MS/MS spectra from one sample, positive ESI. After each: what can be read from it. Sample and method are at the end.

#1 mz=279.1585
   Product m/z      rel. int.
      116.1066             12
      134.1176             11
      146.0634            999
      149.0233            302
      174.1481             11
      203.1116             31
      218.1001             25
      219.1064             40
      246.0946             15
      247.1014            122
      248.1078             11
Composition C16H23O4+; not identified further. This scan alone may not settle the call. Some main peaks are unassigned, so the spectrum may be mixed. It comes off at 3.1 min.

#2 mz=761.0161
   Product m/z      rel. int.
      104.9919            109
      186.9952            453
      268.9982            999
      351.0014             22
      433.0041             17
Likely salt cluster ion: C18H27O18Na10+. Estimated probability 0.85. It comes off at 2.7 min.

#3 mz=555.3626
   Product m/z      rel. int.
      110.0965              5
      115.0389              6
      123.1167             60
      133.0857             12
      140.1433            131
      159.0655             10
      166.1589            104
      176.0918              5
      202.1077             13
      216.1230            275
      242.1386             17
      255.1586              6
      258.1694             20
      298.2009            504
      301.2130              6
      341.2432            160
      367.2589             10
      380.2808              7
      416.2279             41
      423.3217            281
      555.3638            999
Ion C29H51N2O8+, likely [M+H]+ of C29H50N2O8; structure open. This scan alone may not settle the call. Estimated probability 0.79. It comes off at 3.4 min.
Peaks:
  123.1167 C9H15+
  140.1433 C9H18N+
  166.1589 C11H20N+
  216.1230 C10H18NO4+
  298.2009 C16H28NO4+
  341.2432 C18H33N2O4+
  416.2279 C20H34NO8+ loss of C9H17N
  423.3217 C24H43N2O4+ loss of C5H8O4
  555.3638 C29H51N2O8+ precursor

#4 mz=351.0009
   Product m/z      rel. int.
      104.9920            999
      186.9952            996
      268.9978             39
Likely salt cluster ion: C8H12O8Na5+. Estimated probability 0.97. It comes off at 2.7 min.

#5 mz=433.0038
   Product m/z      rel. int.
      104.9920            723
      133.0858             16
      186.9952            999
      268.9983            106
Likely salt cluster ion: C10H15O10Na6+. Estimated probability 0.87. It comes off at 2.7 min.

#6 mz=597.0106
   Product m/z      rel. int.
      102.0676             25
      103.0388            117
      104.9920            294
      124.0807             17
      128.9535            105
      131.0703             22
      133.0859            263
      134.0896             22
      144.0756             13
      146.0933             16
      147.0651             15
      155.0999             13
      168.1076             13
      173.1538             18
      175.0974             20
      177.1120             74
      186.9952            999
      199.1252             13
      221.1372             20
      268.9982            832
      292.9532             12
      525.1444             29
Likely salt cluster ion: C14H21O14Na8+. Estimated probability 0.94. It comes off at 2.8 min.

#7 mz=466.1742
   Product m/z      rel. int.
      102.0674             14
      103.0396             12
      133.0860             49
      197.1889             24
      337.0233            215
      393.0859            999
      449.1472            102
Ranked ion formulas (unconfirmed): C28H24N3O4+ (100% of fragment height); C19H32NO10S+ (100% of fragment height); C26H25N3NaO4+ (100% of fragment height). Mass differences fit NH3 to 449.1472. It comes off at 3.1 min.

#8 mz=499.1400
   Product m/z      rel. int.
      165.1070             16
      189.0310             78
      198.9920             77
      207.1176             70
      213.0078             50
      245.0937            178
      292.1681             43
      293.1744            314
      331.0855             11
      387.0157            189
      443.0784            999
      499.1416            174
Ranked ion formulas (unconfirmed): C24H28NaO8S+ (97% of fragment height). Mass differences fit C4H8 to 443.0784. It comes off at 3.3 min.

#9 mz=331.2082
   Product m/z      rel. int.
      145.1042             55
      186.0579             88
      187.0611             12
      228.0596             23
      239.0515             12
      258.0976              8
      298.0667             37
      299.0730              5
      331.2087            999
Best ion formula, uncertain: C15H32NaO6+. Another ion of the same compound would help confirm this. It comes off at 3.0 min.

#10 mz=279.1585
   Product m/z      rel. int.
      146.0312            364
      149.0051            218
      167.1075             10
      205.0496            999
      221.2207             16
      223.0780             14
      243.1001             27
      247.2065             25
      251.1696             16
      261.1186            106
Composition C16H23O4+; not identified further. This scan alone may not settle the call. Some main peaks are unassigned, so the spectrum may be mixed. It comes off at 3.1 min.

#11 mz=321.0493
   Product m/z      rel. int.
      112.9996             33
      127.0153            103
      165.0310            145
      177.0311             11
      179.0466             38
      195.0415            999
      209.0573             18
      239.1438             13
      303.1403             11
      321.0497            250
Ranked ion formulas (unconfirmed): C8H19O9P2+ (91% of fragment height); C10H14N2O8P+ (91% of fragment height). It comes off at 2.7 min.

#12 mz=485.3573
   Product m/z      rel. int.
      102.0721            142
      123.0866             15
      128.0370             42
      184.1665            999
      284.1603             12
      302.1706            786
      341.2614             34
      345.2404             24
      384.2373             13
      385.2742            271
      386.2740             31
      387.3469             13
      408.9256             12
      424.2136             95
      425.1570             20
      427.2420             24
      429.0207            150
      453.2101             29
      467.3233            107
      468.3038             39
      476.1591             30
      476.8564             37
Best ion formula, uncertain: C26H49N2O6+. This scan alone may not settle the call. It comes off at 3.3 min.

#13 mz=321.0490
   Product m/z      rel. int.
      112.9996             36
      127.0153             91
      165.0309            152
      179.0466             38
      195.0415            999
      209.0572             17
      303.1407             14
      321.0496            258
Ranked ion formulas (unconfirmed): C8H19O9P2+ (95% of fragment height); C10H14N2O8P+ (95% of fragment height). It comes off at 2.6 min.

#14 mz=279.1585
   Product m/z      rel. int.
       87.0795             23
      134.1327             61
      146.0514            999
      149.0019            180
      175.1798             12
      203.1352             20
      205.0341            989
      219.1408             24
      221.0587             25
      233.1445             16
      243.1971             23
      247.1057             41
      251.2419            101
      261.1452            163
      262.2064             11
Composition C16H23O4+; not identified further. This scan alone may not settle the call. Some main peaks are unassigned, so the spectrum may be mixed. It comes off at 2.9 min.

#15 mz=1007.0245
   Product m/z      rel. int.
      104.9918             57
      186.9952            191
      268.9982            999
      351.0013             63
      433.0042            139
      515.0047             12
Likely salt cluster ion: C24H36O24Na13+. Estimated probability 0.54. It comes off at 2.7 min.

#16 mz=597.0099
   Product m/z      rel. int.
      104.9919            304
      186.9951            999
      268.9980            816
Likely salt cluster ion: C14H21O14Na8+. Estimated probability 0.94. It comes off at 2.7 min.

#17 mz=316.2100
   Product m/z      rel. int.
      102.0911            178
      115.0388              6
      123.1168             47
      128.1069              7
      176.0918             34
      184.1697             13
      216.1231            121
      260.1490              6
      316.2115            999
Tentatively COC(=O)CCC(=O)OCCN1C(C)(C)CC(O)CC1(C)C (C16H29NO5, [M+H]+). Class: Fatty Acyls. Estimated probability 0.61. It comes off at 3.1 min.
Peaks:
  102.0911 C5H12NO+
  123.1168 C9H15+ loss of C7H15NO5
  128.1069 C7H14NO+ loss of C9H16O4
  176.0918 C7H14NO4+ loss of C9H16O
  184.1697 C11H22NO+ loss of C5H8O4
  216.1231 C10H18NO4+ loss of C6H12O
  316.2115 C16H30NO5+ precursor
Ranked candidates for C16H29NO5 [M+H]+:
  COC(=O)CCC(=O)OCCN1C(C)(C)CC(O)CC1(C)C: 0.61
  C=C(CC(=O)OC)OOCCN1C(C)(C)CC(O)CC1(C)C: 0.07
  COC(=O)CCC(=O)OCCN1C(C)(C)CCC(O)C1(C)C: 0.05
  something else: 0.27

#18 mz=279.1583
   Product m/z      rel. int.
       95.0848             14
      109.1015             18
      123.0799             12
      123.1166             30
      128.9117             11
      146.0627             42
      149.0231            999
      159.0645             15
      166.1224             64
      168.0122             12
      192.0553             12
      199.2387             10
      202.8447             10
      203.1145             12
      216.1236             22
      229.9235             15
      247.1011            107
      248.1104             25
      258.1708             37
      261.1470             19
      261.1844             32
Ion C16H23O4+, likely [M+H]+ of C16H22O4; structure open. This scan alone may not settle the call. Estimated probability 0.85. It comes off at 3.3 min.
Peaks:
  149.0231 C8H5O3+ loss of C8H18O
Ranked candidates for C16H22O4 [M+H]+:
  Dibutyl phthalate, CCCCOC(=O)c1ccccc1C(=O)OCCCC: 0.12
  Octyl hydrogen phthalate, CCCCCCCCOC(=O)c1ccccc1C(=O)O: 0.03
  something else: 0.85

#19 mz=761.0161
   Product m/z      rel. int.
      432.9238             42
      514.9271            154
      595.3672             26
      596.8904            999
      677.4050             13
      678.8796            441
Likely salt cluster ion: C18H27O18Na10+. This scan alone may not settle the call. Estimated probability 0.84. It comes off at 2.7 min.

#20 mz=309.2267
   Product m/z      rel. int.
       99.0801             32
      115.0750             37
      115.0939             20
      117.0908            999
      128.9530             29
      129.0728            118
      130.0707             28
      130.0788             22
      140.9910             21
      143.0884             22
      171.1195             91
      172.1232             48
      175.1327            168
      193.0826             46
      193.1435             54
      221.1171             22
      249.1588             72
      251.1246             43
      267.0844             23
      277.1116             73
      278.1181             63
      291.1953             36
Ion C15H33O6+, likely [M+H]+ of C15H32O6; structure open. Estimated probability 0.89. It comes off at 2.9 min.
Peaks:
  117.0908 C6H13O2+ loss of C9H20O4
  175.1327 C9H19O3+ loss of C6H14O3
  193.1435 C9H21O4+ loss of C6H12O2
Ranked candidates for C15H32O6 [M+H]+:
  PPG (5), CC(O)COC(C)COC(C)COC(C)COC(C)CO: 0.08
  OCCCOCCCOCCCOCCCOCCCO: 0.07
  something else: 0.85

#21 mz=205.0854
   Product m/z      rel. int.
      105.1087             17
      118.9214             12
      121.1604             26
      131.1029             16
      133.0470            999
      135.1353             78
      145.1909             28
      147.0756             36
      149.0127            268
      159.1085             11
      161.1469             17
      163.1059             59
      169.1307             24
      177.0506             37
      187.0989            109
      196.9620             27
Best ion formula, uncertain: C12H13O3+. This scan alone may not settle the call. Some main peaks are unassigned, so the spectrum may be mixed. It comes off at 3.2 min.

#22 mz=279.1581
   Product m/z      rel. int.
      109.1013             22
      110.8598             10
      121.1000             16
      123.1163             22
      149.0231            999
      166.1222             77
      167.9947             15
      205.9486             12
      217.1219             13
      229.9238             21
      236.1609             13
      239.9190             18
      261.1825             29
Ion C16H23O4+, likely [M+H]+ of C16H22O4; structure open. Estimated probability 0.91. It comes off at 3.4 min.
Peaks:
  149.0231 C8H5O3+ loss of C8H18O
Ranked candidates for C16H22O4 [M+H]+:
  Dibutyl phthalate, CCCCOC(=O)c1ccccc1C(=O)OCCCC: 0.30
  Diisobutyl phthalate, CC(C)COC(=O)c1ccccc1C(=O)OCC(C)C: 0.08
  MEHP, CCCCC(CC)COC(=O)c1ccccc1C(=O)O: 0.05
  Octyl hydrogen phthalate, CCCCCCCCOC(=O)c1ccccc1C(=O)O: 0.05
  something else: 0.52

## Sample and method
Organism or sample type: Homo sapiens
Acquired on: LTQ Velos ETD
Material: cerebrospinal fluid
Clinical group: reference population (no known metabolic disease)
Method: lipidomics LC-MS/MS positive mode
Dataset: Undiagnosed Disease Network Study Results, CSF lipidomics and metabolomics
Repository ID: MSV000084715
